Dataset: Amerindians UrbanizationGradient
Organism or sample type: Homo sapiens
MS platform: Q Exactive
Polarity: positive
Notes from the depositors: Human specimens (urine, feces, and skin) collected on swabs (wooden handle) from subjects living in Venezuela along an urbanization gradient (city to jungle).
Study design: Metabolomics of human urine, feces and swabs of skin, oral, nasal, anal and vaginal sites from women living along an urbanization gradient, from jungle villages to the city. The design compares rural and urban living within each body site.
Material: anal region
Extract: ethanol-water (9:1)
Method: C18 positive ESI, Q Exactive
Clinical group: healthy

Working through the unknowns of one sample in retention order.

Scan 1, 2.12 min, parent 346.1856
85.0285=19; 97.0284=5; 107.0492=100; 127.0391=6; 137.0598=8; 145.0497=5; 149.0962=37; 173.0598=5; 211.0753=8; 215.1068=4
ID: Tentatively Rhododendrin, CC(CCc1ccc(O)cc1)OC1OC(CO)C(O)C(O)C1O or a related isomer (C16H24O7, [M+NH4]+). Likely class: Fatty Acyls. Confidence 0.69.
Structure candidates for C16H24O7 [M+NH4]+, most likely first: Rhododendrin, CC(CCc1ccc(O)cc1)OC1OC(CO)C(O)C(O)C1O: 0.69; CC(O)CCc1ccc(OC2OC(CO)C(O)C(O)C2O)cc1: 0.06; none of these: 0.25
Peak formulas, by exact mass: 215.1068 = C14H15O2+; 173.0598 = C11H9O2+; 149.0962 = C10H13O+; 145.0497 = C6H9O4+; 137.0598 = C8H9O2+; 127.0391 = C6H7O3+; 107.0492 = C7H7O+; 97.0284 = C5H5O2+; 85.0285 = C4H5O2+

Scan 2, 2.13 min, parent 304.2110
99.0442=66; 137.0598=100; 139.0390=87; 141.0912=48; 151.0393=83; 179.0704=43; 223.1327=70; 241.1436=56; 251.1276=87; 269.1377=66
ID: Tentative composition C15H30NO5+. This ion alone may not settle the call. Confidence 0.88.
Peak formulas, by exact mass: 241.1436 = C13H21O4+ (C2H9NO lost); 223.1327 = C13H19O3+ (C2H11NO2 lost); 151.0393 = C8H7O3+; 141.0912 = C8H13O2+; 139.0390 = C7H7O3+; 137.0598 = C8H9O2+; 99.0442 = C5H7O2+

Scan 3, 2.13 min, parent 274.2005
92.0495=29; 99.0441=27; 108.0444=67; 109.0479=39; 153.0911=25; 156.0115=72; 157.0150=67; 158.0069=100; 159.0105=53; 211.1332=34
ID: Tentative composition C14H28NO4+. This scan alone may not settle the call. Much of the strong signal is not assigned to this ion.

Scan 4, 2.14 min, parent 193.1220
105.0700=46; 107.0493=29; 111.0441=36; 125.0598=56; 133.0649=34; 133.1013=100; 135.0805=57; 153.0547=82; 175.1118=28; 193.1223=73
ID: C12H17O2+; most likely C12H16O2 as [M+H]+. No structure assigned. Confidence 0.76.
Peak formulas, by exact mass: 193.1223 = C12H17O2+ (precursor); 175.1118 = C12H15O+ (H2O lost); 135.0805 = C9H11O+ (C3H6O lost); 133.0649 = C9H9O+ (C3H8O lost); 125.0598 = C7H9O2+ (C5H8 lost); 111.0441 = C6H7O2+ (C6H10 lost); 107.0493 = C7H7O+ (C5H10O lost); 105.0700 = C8H9+ (C4H8O2 lost)

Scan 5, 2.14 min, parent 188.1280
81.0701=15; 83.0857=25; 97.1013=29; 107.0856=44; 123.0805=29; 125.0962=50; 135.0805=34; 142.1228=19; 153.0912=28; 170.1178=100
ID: Tentatively 9-amino-9-oxononanoic acid, NC(=O)CCCCCCCC(=O)O (C9H17NO3, [M+H]+). Likely class: Fatty Acyls. Confidence 0.50.
Structure candidates for C9H17NO3 [M+H]+, most likely first: 9-amino-9-oxononanoic acid, NC(=O)CCCCCCCC(=O)O: 0.50; 8-amino-7-oxononanoic acid, CC(N)C(=O)CCCCCC(=O)O: 0.07; 8-amino-2-methyl-8-oxooctanoic acid, CC(CCCCCC(N)=O)C(=O)O: 0.05; none of these: 0.38
Peak formulas, by exact mass: 170.1178 = C9H16NO2+ (H2O lost); 153.0912 = C9H13O2+ (H2O + NH3 lost); 142.1228 = C8H16NO+ (CH2O2 lost); 135.0805 = C9H11O+ (2 H2O + NH3 lost); 107.0856 = C8H11+ (CH7NO3 lost); 97.1013 = C7H13+ (C2H5NO3 lost); 83.0857 = C6H11+; 81.0701 = C6H9+

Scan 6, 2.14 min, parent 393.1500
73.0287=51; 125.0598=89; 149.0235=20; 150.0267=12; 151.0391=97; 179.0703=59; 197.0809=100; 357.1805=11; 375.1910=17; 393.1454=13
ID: Possibly a dimer of the ion at 197.0809. Tentative formulas, best first: C15H25N2O10+ (score 0.45, explains 89%). By mass alone: 73.0287 C3H5O2+.

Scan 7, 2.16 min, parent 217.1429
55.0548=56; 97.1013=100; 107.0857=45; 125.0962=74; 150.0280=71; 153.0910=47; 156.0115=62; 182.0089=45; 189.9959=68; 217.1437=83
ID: Tentatively the lipid MG 8:1 (C11H20O4, [M+H]+). Confidence 0.54.
Peak formulas, by exact mass: 217.1437 = C11H21O4+ (precursor); 153.0910 = C9H13O2+ (C2H8O2 lost); 107.0857 = C8H11+; 97.1013 = C7H13+; 55.0548 = C4H7+

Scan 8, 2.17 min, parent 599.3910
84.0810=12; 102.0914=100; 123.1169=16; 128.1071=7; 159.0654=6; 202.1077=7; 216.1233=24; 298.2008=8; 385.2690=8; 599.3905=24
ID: Tentative formulas, best first: C31H55N2O9+ (score 0.16, explains 94%). By mass alone: 123.1169 C9H15+, 84.0810 C5H10N+.

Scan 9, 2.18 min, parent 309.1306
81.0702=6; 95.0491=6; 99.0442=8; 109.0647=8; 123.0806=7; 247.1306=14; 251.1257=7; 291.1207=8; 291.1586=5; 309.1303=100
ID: C14H22NaO6+; most likely C14H22O6 as [M+Na]+. No structure assigned. Confidence 0.88.
Peak formulas, by exact mass: 309.1303 = C14H22NaO6+ (precursor); 291.1207 = C14H20NaO5+ (H2O lost); 251.1257 = C12H20NaO4+ (C2H2O2 lost); 247.1306 = C13H20NaO3+ (CH2O3 lost); 109.0647 = C7H9O+; 99.0442 = C5H7O2+; 95.0491 = C6H7O+; 81.0702 = C6H9+

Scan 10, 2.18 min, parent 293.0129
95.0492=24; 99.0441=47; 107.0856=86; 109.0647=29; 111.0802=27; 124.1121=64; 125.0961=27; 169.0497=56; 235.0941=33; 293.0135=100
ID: The ion is C9H10N4NaO2S2+. This ion alone may not settle the call.

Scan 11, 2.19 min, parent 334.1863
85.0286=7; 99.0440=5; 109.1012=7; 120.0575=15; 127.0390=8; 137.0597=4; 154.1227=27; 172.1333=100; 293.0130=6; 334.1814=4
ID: C15H28NO7+; most likely C15H27NO7 as [M+H]+. No structure assigned. Confidence 0.80.
Peak formulas, by exact mass: 172.1333 = C9H18NO2+; 154.1227 = C9H16NO+; 137.0597 = C8H9O2+; 127.0390 = C6H7O3+; 120.0575 = C8H8O+•; 109.1012 = C8H13+; 99.0440 = C5H7O2+; 85.0286 = C4H5O2+

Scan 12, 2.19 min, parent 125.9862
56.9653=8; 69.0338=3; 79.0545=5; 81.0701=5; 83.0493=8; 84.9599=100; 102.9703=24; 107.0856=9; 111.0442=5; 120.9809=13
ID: No confident match or formula.

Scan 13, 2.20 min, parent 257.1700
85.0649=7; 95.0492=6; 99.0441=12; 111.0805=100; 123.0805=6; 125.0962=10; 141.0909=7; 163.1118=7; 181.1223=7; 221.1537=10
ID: No confident match or formula.

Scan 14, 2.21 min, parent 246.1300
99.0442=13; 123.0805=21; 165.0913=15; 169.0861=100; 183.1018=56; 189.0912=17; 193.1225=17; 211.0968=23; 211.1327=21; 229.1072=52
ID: Unassigned.

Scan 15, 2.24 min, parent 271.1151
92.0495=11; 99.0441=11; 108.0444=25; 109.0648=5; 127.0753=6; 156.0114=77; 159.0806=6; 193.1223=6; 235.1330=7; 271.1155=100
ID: The ion is C11H20NaO6+. This ion alone may not settle the call. Much of the strong signal is not assigned to this ion.

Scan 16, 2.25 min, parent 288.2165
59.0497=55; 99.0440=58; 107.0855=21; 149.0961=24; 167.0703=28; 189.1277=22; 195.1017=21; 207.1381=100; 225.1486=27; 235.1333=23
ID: C15H30NO4+; most likely C15H26O4 as [M+NH4]+. No structure assigned. This scan alone may not settle the call. Confidence 0.75.
Peak formulas, by exact mass: 225.1486 = C13H21O3+ (C2H9NO lost); 207.1381 = C13H19O2+ (C2H11NO2 lost); 189.1277 = C13H17O+ (C2H13NO3 lost); 149.0961 = C10H13O+; 107.0855 = C8H11+; 99.0440 = C5H7O2+; 59.0497 = C3H7O+

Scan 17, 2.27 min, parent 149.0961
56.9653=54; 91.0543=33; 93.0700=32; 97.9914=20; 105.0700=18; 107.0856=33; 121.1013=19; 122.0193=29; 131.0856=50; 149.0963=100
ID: The ion is C10H13O+. Confidence 1.00.
Peak formulas, by exact mass: 149.0963 = C10H13O+ (precursor); 131.0856 = C10H11+ (H2O lost); 107.0856 = C8H11+ (C2H2O lost); 105.0700 = C8H9+ (C2H4O lost); 93.0700 = C7H9+ (C3H4O lost); 91.0543 = C7H7+ (C3H6O lost)

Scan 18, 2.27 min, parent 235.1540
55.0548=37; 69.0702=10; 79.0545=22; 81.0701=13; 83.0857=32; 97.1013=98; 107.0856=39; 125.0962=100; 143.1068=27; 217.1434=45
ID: Tentatively the lipid MG 8:0;O (C11H22O5, [M+H]+). Confidence 0.76.
Peak formulas, by exact mass: 217.1434 = C11H21O4+ (H2O lost); 143.1068 = C8H15O2+ (C3H8O3 lost); 107.0856 = C8H11+; 97.1013 = C7H13+; 83.0857 = C6H11+; 81.0701 = C6H9+; 79.0545 = C6H7+; 69.0702 = C5H9+; 55.0548 = C4H7+

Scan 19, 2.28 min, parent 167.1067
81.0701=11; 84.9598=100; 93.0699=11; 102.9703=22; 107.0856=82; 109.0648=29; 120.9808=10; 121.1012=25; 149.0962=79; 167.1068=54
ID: The ion is C10H15O2+. Possibly formed in the source. Confidence 1.00.
Peak formulas, by exact mass: 167.1068 = C10H15O2+ (precursor); 149.0962 = C10H13O+ (H2O lost); 109.0648 = C7H9O+ (C3H6O lost); 107.0856 = C8H11+ (C2H4O2 lost); 93.0699 = C7H9+ (C3H6O2 lost); 81.0701 = C6H9+ (C4H6O2 lost)

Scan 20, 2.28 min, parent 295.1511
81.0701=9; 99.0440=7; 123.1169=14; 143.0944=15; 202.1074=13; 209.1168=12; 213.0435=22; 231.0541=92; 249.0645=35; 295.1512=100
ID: Tentative composition C14H24NaO5+. This scan alone may not settle the call. Much of the strong signal is not assigned to this ion.

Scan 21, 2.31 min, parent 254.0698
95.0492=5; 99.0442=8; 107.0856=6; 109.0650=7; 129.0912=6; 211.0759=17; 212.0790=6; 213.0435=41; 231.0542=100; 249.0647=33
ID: Reads as metal adduct ion. Confidence 0.54.

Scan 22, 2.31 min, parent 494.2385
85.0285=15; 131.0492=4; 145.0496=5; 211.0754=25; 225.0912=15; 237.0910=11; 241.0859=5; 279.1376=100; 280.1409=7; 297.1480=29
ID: C25H36NO9+; most likely C25H32O9 as [M+NH4]+. No structure assigned. Much of the strong signal is not assigned to this ion.

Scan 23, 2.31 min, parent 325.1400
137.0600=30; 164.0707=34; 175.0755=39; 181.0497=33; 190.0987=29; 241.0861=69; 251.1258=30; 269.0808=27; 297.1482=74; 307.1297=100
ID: Mass differences fit H2O to 307.1297.

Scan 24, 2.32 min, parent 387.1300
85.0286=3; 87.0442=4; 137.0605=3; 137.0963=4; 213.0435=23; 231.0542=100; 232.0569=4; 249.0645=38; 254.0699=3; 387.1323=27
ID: Tentative formulas, best first: C18H19N4O6+ (score 0.62, explains 94%). If right, neutral C18H18N4O6, [M+H]+.

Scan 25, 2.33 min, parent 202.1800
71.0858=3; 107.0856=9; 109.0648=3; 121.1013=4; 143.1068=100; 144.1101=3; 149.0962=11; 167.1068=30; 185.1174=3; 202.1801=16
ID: Likely Hexanoylcholine, CCCCCC(=O)OCC[N+](C)(C)C (C11H24NO2, [M]+). Likely class: Organonitrogen compounds. Confidence 0.72.
Structure candidates for C11H24NO2 [M]+, most likely first: Hexanoylcholine, CCCCCC(=O)OCC[N+](C)(C)C: 0.72; none of these: 0.28
Peak formulas, by exact mass: 202.1801 = C11H24NO2+ (precursor); 143.1068 = C8H15O2+ (C3H9N lost); 107.0856 = C8H11+ (C3H13NO2 lost)

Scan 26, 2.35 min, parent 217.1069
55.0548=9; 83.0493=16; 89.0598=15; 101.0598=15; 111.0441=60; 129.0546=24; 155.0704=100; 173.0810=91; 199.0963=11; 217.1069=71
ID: Tentatively Lactone G (AA-DEG), O=C1CCCCC(=O)OCCOCCO1 (C10H16O5, [M+H]+). Confidence 0.62.
Structure candidates for C10H16O5 [M+H]+, most likely first: Lactone G (AA-DEG), O=C1CCCCC(=O)OCCOCCO1: 0.62; none of these: 0.38
Peak formulas, by exact mass: 217.1069 = C10H17O5+ (precursor); 199.0963 = C10H15O4+ (H2O lost); 173.0810 = C8H13O4+ (C2H4O lost); 155.0704 = C8H11O3+ (C2H6O2 lost); 129.0546 = C6H9O3+ (C4H8O2 lost); 111.0441 = C6H7O2+; 101.0598 = C5H9O2+; 89.0598 = C4H9O2+; 83.0493 = C5H7O+; 55.0548 = C4H7+

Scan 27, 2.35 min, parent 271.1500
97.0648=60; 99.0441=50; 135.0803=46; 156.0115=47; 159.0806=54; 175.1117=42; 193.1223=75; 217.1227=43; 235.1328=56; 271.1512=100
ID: No annotation.

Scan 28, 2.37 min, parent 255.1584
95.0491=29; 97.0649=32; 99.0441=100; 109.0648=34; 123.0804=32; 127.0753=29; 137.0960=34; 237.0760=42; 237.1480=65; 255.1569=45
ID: C14H23O4+; most likely C14H22O4 as [M+H]+. No structure assigned. Confidence 0.73.
Peak formulas, by exact mass: 255.1569 = C14H23O4+ (precursor); 237.1480 = C14H21O3+ (H2O lost); 137.0960 = C9H13O+; 127.0753 = C7H11O2+; 109.0648 = C7H9O+; 99.0441 = C5H7O2+; 97.0649 = C6H9O+; 95.0491 = C6H7O+

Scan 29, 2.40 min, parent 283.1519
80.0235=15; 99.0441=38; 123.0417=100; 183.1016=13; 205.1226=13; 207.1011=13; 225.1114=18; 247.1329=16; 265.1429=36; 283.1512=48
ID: The ion is C15H23O5+. This ion alone may not settle the call. Confidence 0.91.
Peak formulas, by exact mass: 283.1512 = C15H23O5+ (precursor); 265.1429 = C15H21O4+ (H2O lost); 247.1329 = C15H19O3+ (2 H2O lost); 225.1114 = C12H17O4+ (C3H6O lost); 207.1011 = C12H15O3+ (C3H8O2 lost); 205.1226 = C13H17O2+ (C2H6O3 lost); 183.1016 = C10H15O3+; 99.0441 = C5H7O2+

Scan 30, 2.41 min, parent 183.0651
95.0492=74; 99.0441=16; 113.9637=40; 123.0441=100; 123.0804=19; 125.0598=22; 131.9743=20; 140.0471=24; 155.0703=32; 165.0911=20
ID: Tentatively Syringaldehyde, COc1cc(C=O)cc(OC)c1O or a related isomer (C9H10O4, [M+H]+). Likely class: Phenols. Confidence 0.54.
Structure candidates for C9H10O4 [M+H]+, most likely first: Syringaldehyde, COc1cc(C=O)cc(OC)c1O: 0.10; none of these: 0.90
Peak formulas, by exact mass: 155.0703 = C8H11O3+ (CO lost); 140.0471 = C7H8O3+•; 125.0598 = C7H9O2+ (C2H2O2 lost); 123.0441 = C7H7O2+ (C2H4O2 lost); 99.0441 = C5H7O2+ (C4H4O2 lost); 95.0492 = C6H7O+ (C3H4O3 lost)

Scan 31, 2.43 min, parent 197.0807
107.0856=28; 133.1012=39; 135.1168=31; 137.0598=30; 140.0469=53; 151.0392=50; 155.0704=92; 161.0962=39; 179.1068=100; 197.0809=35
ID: C10H13O4+; most likely C10H12O4 as [M+H]+. No structure assigned. Confidence 0.75.
Peak formulas, by exact mass: 197.0809 = C10H13O4+ (precursor); 155.0704 = C8H11O3+ (C2H2O lost); 151.0392 = C8H7O3+ (C2H6O lost); 140.0469 = C7H8O3+•; 137.0598 = C8H9O2+ (C2H4O2 lost); 107.0856 = C8H11+ (C2H2O4 lost)

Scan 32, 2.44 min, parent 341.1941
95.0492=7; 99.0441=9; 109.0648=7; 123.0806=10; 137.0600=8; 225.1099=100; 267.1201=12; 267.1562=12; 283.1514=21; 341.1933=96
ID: Tentative formulas, best first: C16H30NaO6+ (score 0.27, explains 100%).

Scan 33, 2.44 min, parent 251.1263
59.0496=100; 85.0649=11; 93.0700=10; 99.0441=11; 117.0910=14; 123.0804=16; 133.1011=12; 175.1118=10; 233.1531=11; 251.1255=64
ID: Tentative formulas, best first: C14H19O4+ (score 0.85, explains 91%). If right, neutral C14H18O4, [M+H]+. Under C14H19O4+: fragment formulas: 175.1118 C12H15O+, 117.0910 C6H13O2+, 99.0441 C5H7O2+, 93.0700 C7H9+, 85.0649 C5H9O+, 59.0496 C3H7O+.

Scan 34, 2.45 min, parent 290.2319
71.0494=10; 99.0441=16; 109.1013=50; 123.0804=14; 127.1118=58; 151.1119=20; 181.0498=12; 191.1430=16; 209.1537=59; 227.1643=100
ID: C15H32NO4+; most likely C15H28O4 as [M+NH4]+. No structure assigned. Confidence 0.85.
Peak formulas, by exact mass: 227.1643 = C13H23O3+ (C2H9NO lost); 209.1537 = C13H21O2+ (C2H11NO2 lost); 191.1430 = C13H19O+ (C2H13NO3 lost); 151.1119 = C10H15O+; 127.1118 = C8H15O+; 109.1013 = C8H13+; 99.0441 = C5H7O2+; 71.0494 = C4H7O+
